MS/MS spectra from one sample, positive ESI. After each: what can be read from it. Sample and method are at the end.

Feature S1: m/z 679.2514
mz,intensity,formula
367.1437,3,
366.1400,11,
365.1359,58,
339.1107,3,
338.1064,21,
337.1030,100,C18H18NaO5+
Call: Best ion formula, uncertain: C38H40NaO10+. Another ion of the same compound would help confirm this. Retention 5.8 min.

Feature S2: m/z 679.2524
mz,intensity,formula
677.4062,3,
676.9068,4,
676.4036,5,
366.1371,13,
365.1358,60,
339.1114,2,
338.1093,18,
337.1044,100,C18H18NaO5+
Call: Best ion formula, uncertain: C38H40NaO10+. Another ion of the same compound would help confirm this. Retention 5.8 min.

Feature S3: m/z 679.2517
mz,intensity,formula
366.1388,12,
365.1369,56,
339.1101,3,
338.1086,21,
337.1043,100,C18H18NaO5+
Call: Best ion formula, uncertain: C38H40NaO10+. Another ion of the same compound would help confirm this. Retention 5.8 min.

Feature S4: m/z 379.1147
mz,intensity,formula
379.1140,53,C20H20NaO6+ precursor
377.2961,4,
345.2442,12,
253.1569,4,
211.1137,4,
177.0885,5,C9H14NaO2+
164.0776,5,
163.0747,100,C10H11O2+
151.0356,7,C6H8NaO3+
105.0335,16,C7H5O+
Call: Best ion formula, uncertain: C20H20NaO6+. Retention 5.9 min.

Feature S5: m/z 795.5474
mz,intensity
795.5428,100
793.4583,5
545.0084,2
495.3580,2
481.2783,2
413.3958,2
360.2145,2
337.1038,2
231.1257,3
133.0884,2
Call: Best ion formula, uncertain: C39H80NaO14+. Another ion of the same compound would help confirm this. Retention 5.7 min.

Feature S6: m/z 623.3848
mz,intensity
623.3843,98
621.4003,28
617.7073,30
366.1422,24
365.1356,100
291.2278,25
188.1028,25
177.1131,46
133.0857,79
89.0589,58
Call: Low-mass fragments fit 89.0589 C4H9O2+. Possible markers: 89.0589 (polyethylene glycol unit). Retention 6.0 min.

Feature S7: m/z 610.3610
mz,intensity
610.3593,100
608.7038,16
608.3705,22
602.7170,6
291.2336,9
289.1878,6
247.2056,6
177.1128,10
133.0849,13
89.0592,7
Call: Low-mass fragments fit 89.0592 C4H9O2+. Possible markers: 89.0592 (polyethylene glycol unit). Retention 6.0 min.

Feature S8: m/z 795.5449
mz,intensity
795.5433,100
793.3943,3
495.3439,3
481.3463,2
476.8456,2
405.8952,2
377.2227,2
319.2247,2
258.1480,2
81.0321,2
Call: Best ion formula, uncertain: C39H80NaO14+. Another ion of the same compound would help confirm this. Retention 5.7 min.

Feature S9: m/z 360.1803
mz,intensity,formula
164.0781,10,
163.0749,100,C10H11O2+
105.0329,17,C7H5O+
Call: [M+NH4]+ of C20H22O5; best candidate, uncertain: Di(propylene glycol) dibenzoate, CC(COCC(C)OC(=O)c1ccccc1)OC(=O)c1ccccc1. Retention 6.0 min.
Chance of each structure for C20H22O5 [M+NH4]+: 0.51 Di(propylene glycol) dibenzoate, CC(COCC(C)OC(=O)c1ccccc1)OC(=O)c1ccccc1; 0.14 2-(2-benzoyloxypropoxy)propyl benzoate, CC(COC(=O)c1ccccc1)OCC(C)OC(=O)c1ccccc1; 0.06 2-(1-benzoyloxypropan-2-yloxy)propyl benzoate, CC(COC(=O)c1ccccc1)OC(C)COC(=O)c1ccccc1; 0.04 3-(3-benzoyloxypropoxy)propyl benzoate, O=C(OCCCOCCCOC(=O)c1ccccc1)c1ccccc1; 0.25 something else

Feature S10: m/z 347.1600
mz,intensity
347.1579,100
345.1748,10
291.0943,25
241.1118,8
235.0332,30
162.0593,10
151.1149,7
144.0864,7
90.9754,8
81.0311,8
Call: Best ion formula, uncertain: C14H29NaO6P+. This scan alone may not settle the call. Retention 5.7 min.

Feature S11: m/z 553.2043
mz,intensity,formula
553.2051,100,C28H34NaO10+ precursor
551.3167,2,
550.3412,3,
341.1072,4,
297.1797,2,
242.2818,5,
206.0960,3,
193.0862,13,C11H13O3+
150.0688,3,
149.0602,41,C9H9O2+
Call: C28H34NaO10+; most likely C28H34O10 as [M+Na]+. No structure assigned. Retention 5.9 min.
Chance of each structure for C28H34O10 [M+Na]+: 0.38 bis[2-(2-benzoyloxyethoxy)ethyl] hexanedioate, O=C(CCCCC(=O)OCCOCCOC(=O)c1ccccc1)OCCOCCOC(=O)c1ccccc1; 0.62 something else

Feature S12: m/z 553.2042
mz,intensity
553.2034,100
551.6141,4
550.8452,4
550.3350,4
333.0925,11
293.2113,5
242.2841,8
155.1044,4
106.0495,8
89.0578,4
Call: Best ion formula, uncertain: C28H34NaO10+. This scan alone may not settle the call. Retention 6.0 min.

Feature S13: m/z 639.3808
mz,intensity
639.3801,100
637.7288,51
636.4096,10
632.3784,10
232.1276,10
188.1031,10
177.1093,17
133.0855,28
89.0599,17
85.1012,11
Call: Low-mass fragments fit 89.0599 C4H9O2+, 85.1012 C6H13+. Possible markers: 89.0599 (polyethylene glycol unit). Retention 6.0 min.

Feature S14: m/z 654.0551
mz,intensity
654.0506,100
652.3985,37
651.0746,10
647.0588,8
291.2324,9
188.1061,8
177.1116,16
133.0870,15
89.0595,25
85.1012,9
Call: Low-mass fragments fit 89.0595 C4H9O2+, 85.1012 C6H13+. Possible markers: 89.0595 (polyethylene glycol unit). Retention 6.0 min.

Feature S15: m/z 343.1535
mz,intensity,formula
164.0786,11,
163.0749,100,C10H11O2+
105.0331,20,C7H5O+
Call: Likely Di(propylene glycol) dibenzoate, CC(COCC(C)OC(=O)c1ccccc1)OC(=O)c1ccccc1 or a close isomer (C20H22O5, [M+H]+). Likely class: Benzene and substituted derivatives. Retention 5.8 min.
Chance of each structure for C20H22O5 [M+H]+: 0.34 Di(propylene glycol) dibenzoate, CC(COCC(C)OC(=O)c1ccccc1)OC(=O)c1ccccc1; 0.11 2-(2-benzoyloxypropoxy)propyl benzoate, CC(COC(=O)c1ccccc1)OCC(C)OC(=O)c1ccccc1; 0.10 3-(3-benzoyloxypropoxy)propyl benzoate, O=C(OCCCOCCCOC(=O)c1ccccc1)c1ccccc1; 0.09 2-(1-benzoyloxypropan-2-yloxy)propyl benzoate, CC(COC(=O)c1ccccc1)OC(C)COC(=O)c1ccccc1; 0.36 something else

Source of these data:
Sample origin: Homo sapiens
Mass spectrometer: maXis
Study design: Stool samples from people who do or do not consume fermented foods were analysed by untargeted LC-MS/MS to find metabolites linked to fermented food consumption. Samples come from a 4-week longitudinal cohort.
Material: feces
Data set: Danone fermentation study
Repository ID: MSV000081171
